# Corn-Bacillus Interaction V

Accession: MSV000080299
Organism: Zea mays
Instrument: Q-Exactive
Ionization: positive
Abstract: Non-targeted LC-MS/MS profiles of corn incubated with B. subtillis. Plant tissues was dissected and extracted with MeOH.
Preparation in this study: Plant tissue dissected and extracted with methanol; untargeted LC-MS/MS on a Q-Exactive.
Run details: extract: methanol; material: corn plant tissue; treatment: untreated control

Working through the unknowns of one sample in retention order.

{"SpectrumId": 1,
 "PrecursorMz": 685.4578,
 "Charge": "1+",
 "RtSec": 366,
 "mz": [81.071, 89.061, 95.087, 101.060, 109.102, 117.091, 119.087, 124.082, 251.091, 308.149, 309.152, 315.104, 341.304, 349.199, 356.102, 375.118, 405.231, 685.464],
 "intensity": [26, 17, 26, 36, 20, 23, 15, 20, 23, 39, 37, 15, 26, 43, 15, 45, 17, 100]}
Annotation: Small ions: 95.087 C7H11+, 89.061 C4H9O2+, 81.071 C6H9+. No formula scored well. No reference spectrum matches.

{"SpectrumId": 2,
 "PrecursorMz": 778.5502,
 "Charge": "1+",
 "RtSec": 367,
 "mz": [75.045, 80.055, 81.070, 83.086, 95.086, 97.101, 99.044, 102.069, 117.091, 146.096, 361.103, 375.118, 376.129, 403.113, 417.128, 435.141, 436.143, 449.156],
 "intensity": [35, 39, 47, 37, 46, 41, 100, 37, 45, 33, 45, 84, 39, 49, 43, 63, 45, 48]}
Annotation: Small ions: 146.096 C10H12N+, 97.101 C7H13+, 95.086 C7H11+, 83.086 C6H11+, 81.070 C6H9+, 75.045 C3H7O2+. No formula scored well. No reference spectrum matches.

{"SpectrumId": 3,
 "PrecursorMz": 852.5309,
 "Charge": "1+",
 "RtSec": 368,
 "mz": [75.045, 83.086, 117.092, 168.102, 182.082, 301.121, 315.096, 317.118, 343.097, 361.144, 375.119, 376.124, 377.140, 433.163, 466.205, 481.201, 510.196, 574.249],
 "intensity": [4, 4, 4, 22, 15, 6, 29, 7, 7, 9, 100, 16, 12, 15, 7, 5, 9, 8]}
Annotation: Tentative composition C53H71N3NaO5+. Another ion of the same compound would help confirm this.
Assigned peaks: 377.140 = C23H21O5+; 361.144 = C23H21O4+; 343.097 = C22H15O4+; 317.118 = C21H17O3+; 182.082 = C9H12NO3+; 168.102 = C9H14NO2+; 83.086 = C6H11+; 75.045 = C3H7O2+

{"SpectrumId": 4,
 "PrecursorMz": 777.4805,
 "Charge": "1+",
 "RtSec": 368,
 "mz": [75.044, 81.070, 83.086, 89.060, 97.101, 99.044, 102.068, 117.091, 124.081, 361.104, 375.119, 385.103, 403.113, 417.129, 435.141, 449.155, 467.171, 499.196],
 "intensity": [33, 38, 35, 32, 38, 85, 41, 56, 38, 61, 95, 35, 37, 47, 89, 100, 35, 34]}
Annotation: Tentative composition C42H75KO8P+. Another ion of the same compound would help confirm this.

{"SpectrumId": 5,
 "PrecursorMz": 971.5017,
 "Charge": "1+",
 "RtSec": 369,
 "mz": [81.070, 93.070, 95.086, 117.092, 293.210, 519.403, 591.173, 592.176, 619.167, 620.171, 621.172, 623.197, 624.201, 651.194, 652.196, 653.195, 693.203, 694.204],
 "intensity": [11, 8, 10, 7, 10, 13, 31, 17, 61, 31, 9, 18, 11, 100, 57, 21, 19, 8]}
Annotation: Small ions: 95.086 C7H11+, 93.070 C7H9+, 81.070 C6H9+. No formula scored well. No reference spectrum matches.

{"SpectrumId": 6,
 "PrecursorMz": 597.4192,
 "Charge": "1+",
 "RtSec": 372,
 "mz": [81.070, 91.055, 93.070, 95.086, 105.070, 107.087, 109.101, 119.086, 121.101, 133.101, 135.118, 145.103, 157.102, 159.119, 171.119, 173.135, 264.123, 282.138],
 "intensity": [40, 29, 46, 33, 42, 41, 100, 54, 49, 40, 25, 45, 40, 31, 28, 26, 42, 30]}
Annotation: Small ions: 157.102 C12H13+, 133.101 C10H13+, 119.086 C9H11+, 109.101 C8H13+, 105.070 C8H9+, 95.086 C7H11+, 93.070 C7H9+, 91.055 C7H7+, 81.070 C6H9+. No formula scored well. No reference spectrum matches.

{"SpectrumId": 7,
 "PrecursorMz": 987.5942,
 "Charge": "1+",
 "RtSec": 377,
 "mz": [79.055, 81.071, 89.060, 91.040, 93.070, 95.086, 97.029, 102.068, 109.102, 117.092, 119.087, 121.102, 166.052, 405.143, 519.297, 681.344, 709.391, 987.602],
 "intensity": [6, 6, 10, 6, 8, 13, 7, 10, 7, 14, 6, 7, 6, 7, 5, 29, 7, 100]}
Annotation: Small ions: 119.087 C9H11+, 109.102 C8H13+, 97.029 C5H5O2+, 95.086 C7H11+, 93.070 C7H9+, 91.040 C3H7O3+, 89.060 C4H9O2+, 81.071 C6H9+, 79.055 C6H7+. No formula scored well. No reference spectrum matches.

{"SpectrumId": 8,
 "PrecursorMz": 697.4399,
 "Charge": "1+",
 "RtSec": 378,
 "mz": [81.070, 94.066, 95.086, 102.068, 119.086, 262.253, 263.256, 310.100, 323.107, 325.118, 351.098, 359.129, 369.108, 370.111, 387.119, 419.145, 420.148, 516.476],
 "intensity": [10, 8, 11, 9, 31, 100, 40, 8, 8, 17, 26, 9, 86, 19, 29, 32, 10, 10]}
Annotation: Small ions: 119.086 C9H11+, 95.086 C7H11+, 94.066 C6H8N+, 81.070 C6H9+. No formula scored well. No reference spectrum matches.

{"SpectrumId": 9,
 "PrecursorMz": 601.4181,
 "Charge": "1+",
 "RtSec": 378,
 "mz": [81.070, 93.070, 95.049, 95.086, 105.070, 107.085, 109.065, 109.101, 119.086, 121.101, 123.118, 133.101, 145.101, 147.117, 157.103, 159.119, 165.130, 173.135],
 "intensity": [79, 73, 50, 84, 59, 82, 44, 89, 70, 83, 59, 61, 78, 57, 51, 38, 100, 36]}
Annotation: Small ions: 147.117 C11H15+, 145.101 C11H13+, 133.101 C10H13+, 119.086 C9H11+, 109.101 C8H13+, 107.085 C8H11+, 105.070 C8H9+, 95.086 C7H11+, 93.070 C7H9+, 81.070 C6H9+. No formula scored well. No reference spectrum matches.

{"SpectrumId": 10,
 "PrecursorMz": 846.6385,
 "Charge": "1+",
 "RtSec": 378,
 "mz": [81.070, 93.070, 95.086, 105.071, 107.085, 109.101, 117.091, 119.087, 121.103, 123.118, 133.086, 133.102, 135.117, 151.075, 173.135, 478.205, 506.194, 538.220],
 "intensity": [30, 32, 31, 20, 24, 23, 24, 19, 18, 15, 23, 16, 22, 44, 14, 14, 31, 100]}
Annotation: Small ions: 135.117 C10H15+, 133.086 C6H13O3+, 109.101 C8H13+, 107.085 C8H11+, 95.086 C7H11+, 93.070 C7H9+, 81.070 C6H9+. No formula scored well. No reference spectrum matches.

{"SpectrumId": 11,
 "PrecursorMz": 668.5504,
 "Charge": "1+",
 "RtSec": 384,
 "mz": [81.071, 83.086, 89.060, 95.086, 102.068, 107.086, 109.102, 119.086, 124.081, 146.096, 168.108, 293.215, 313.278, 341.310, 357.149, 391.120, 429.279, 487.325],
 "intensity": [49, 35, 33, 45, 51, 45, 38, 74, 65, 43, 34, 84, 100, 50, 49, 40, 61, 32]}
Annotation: Tentative composition C39H74NO7+. This scan alone may not settle the call.
Assigned peaks: 313.278 = C22H35N+•; 293.215 = C21H27N+•; 119.086 = C9H11+; 109.102 = C8H13+; 107.086 = C8H11+; 95.086 = C7H11+; 83.086 = C6H11+; 81.071 = C6H9+

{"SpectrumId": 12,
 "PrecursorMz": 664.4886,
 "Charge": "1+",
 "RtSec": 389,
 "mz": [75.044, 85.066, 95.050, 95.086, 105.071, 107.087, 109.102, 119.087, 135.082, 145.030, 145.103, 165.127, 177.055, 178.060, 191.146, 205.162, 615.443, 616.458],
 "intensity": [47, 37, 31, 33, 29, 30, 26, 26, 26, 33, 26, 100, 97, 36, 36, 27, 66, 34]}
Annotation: Small ions: 109.102 C8H13+, 107.087 C8H11+, 95.086 C7H11+, 85.066 C5H9O+, 75.044 C3H7O2+. No formula scored well. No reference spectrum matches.

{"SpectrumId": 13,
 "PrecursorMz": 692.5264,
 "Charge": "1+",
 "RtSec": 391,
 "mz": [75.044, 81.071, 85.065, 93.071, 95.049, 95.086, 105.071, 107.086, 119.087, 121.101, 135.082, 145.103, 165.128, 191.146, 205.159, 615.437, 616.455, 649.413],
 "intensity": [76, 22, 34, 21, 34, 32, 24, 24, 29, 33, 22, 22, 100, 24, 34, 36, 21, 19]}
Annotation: Small ions: 107.086 C8H11+, 95.086 C7H11+, 93.071 C7H9+, 81.071 C6H9+, 75.044 C3H7O2+. No formula scored well. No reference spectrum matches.

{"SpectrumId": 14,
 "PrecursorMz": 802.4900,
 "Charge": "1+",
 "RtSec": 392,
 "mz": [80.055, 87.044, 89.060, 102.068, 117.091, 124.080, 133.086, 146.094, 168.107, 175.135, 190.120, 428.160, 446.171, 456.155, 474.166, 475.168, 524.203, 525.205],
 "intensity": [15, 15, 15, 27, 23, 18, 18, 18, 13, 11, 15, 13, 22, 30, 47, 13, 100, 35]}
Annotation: Small ions: 89.060 C4H9O2+, 87.044 C4H7O2+. No formula scored well. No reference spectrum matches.

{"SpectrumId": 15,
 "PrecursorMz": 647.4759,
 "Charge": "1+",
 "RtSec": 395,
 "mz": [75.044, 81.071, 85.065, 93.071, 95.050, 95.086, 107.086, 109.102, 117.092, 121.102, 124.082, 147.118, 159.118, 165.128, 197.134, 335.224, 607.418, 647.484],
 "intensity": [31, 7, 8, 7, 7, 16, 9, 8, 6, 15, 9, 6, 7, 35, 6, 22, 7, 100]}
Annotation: Tentative composition C37H66NaO7+. The selected precursor is its M+2 isotope peak.

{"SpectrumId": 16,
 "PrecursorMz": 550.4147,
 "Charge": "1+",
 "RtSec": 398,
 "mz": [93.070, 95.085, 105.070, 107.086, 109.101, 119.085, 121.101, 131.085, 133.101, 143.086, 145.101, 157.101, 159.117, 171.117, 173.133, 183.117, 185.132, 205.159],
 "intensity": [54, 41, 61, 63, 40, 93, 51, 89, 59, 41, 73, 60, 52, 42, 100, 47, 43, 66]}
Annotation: Small ions: 173.133 C13H17+, 171.117 C13H15+, 159.117 C12H15+, 157.101 C12H13+, 145.101 C11H13+, 143.086 C11H11+, 133.101 C10H13+, 131.085 C10H11+, 119.085 C9H11+, 109.101 C8H13+, 107.086 C8H11+, 105.070 C8H9+, 95.085 C7H11+, 93.070 C7H9+. Ranked ion formulas (unconfirmed): C29H60NO6S+, score 0.08. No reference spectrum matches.

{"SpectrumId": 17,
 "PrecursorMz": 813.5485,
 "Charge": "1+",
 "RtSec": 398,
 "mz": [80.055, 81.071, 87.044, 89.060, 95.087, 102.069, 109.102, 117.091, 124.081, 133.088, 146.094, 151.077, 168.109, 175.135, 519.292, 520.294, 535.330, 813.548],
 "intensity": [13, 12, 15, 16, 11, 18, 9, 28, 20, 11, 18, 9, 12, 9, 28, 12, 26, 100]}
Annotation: Small ions: 95.087 C7H11+, 89.060 C4H9O2+, 87.044 C4H7O2+, 81.071 C6H9+. No formula scored well. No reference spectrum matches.

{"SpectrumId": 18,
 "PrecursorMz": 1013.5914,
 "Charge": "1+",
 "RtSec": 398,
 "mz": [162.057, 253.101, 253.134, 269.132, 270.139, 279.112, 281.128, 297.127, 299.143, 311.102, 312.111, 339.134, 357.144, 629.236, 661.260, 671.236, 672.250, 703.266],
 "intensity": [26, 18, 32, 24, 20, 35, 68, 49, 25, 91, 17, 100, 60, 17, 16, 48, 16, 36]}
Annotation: No formula scored well. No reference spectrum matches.

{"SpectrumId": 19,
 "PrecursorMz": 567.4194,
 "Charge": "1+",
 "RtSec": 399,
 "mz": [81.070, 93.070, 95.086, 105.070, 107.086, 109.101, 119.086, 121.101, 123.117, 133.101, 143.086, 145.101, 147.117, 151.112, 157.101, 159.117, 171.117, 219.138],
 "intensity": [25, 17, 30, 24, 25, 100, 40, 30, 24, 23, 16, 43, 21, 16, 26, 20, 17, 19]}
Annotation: Likely formula C40H54O2 ([M+H]+, ion C40H55O2+).
Assigned peaks: 219.138 = C14H19O2+; 171.117 = C13H15+; 159.117 = C12H15+; 157.101 = C12H13+; 151.112 = C10H15O+; 147.117 = C11H15+; 145.101 = C11H13+; 143.086 = C11H11+; 133.101 = C10H13+; 123.117 = C9H15+; 119.086 = C9H11+; 109.101 = C8H13+; 107.086 = C8H11+; 105.070 = C8H9+; 95.086 = C7H11+; 93.070 = C7H9+; 81.070 = C6H9+

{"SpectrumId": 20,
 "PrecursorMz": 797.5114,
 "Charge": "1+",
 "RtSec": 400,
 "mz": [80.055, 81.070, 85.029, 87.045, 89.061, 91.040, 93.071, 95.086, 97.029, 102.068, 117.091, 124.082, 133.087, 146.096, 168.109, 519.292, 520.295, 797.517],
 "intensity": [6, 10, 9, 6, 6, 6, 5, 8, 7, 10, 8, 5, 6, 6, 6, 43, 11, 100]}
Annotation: Small ions: 97.029 C5H5O2+, 95.086 C7H11+, 93.071 C7H9+, 91.040 C3H7O3+, 89.061 C4H9O2+, 87.045 C4H7O2+, 85.029 C4H5O2+, 81.070 C6H9+. No formula scored well. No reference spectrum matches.

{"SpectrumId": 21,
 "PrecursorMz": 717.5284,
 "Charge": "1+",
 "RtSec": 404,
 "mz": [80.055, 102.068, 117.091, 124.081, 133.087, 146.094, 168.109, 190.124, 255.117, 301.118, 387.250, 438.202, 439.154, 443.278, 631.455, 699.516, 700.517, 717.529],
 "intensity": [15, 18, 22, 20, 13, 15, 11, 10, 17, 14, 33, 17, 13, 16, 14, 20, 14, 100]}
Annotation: Mass differences fit H2O to 699.516. No formula scored well. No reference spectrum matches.

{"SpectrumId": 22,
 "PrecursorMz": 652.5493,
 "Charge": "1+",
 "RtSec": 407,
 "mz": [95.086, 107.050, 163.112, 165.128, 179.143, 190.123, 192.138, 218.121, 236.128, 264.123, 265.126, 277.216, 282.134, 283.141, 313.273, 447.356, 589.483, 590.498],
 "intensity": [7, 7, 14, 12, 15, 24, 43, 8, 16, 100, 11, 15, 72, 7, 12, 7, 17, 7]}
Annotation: Tentative composition C39H74NO6+.
Assigned peaks: 589.483 = C37H65O5+ (C2H9NO lost); 313.273 = C19H37O3+; 282.134 = C14H20NO5+; 277.216 = C18H29O2+; 264.123 = C14H18NO4+; 236.128 = C13H18NO3+; 192.138 = C12H18NO+; 190.123 = C12H16NO+; 179.143 = C12H19O+; 165.128 = C11H17O+; 163.112 = C11H15O+; 95.086 = C7H11+

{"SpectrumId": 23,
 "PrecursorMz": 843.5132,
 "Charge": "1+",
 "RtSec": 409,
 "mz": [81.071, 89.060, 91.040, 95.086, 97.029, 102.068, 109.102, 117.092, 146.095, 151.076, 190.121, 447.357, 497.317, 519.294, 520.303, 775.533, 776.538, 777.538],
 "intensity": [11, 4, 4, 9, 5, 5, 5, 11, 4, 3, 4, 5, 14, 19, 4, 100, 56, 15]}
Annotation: Small ions: 117.092 C6H13O2+, 95.086 C7H11+, 81.071 C6H9+. No formula scored well. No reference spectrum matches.

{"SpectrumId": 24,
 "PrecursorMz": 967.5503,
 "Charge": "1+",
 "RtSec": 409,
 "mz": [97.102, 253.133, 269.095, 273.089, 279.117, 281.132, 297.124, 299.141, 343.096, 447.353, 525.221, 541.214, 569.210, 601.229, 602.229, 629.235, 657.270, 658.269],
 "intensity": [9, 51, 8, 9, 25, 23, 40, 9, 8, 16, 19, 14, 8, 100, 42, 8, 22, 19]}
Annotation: Small ions: 97.102 C7H13+. No formula scored well. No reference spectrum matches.

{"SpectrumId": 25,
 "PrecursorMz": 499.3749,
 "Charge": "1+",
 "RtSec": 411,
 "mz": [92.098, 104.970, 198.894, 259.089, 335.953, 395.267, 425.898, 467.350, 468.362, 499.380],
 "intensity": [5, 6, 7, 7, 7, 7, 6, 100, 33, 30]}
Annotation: Tentative composition C30H52NaO4+.
Assigned peaks: 499.380 = C30H52NaO4+ precursor; 467.350 = C29H48NaO3+ (CH4O lost)
